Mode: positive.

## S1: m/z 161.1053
MZ 102.9661 INT 10
MZ 113.9622 INT 11
MZ 120.9587 INT 14
MZ 131.9747 INT 12
MZ 141.0928 INT 12
MZ 144.0811 INT 100 "C10H10N+ (NH3 lost)"
MZ 144.1098 INT 14
MZ 144.1298 INT 11
MZ 145.0821 INT 12
ID: Likely formula C10H12N2 ([M+H]+, ion C10H13N2+). This scan alone may not settle the call. tR 1.7 min.
Ranked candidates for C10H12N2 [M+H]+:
  Tryptamine, NCCc1c[nH]c2ccccc12 (15%)
  Anatabine, C1=CCC(c2cccnc2)NC1 (6%)
  2H-quinolizin-1-ylmethanamine, NCC1=C2C=CC=CN2C=CC1 (3%)
  something else (76%)

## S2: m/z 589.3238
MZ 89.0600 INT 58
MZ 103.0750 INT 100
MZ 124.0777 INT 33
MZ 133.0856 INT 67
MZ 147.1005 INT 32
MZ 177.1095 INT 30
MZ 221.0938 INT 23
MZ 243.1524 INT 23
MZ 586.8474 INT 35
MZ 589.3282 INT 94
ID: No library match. No confident formula. By mass alone: 124.0777 C7H10NO+, 89.0600 C4H9O2+. tR 3.8 min.

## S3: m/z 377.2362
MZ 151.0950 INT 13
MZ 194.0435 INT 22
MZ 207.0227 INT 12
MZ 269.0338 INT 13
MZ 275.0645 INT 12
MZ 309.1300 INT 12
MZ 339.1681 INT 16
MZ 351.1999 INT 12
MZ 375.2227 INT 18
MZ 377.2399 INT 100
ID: Best ion formula, uncertain: C19H34N2NaO4+. This ion alone may not settle the call. tR 5.3 min.

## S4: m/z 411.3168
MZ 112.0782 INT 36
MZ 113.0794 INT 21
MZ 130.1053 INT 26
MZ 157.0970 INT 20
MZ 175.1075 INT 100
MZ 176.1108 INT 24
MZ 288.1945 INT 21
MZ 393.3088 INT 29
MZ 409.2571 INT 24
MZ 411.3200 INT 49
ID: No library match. No confident formula. Losses from the precursor: H2O to 393.3088. tR 6.0 min.

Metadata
Source: Homo sapiens
Instrument: maXis
Sample: clinical group: healthy; method: reverse phase C18, positive ESI, Maxis Impact II; material: skin swab, armpit; time: Week 4
Data set: Lululemon clothes study
Accession: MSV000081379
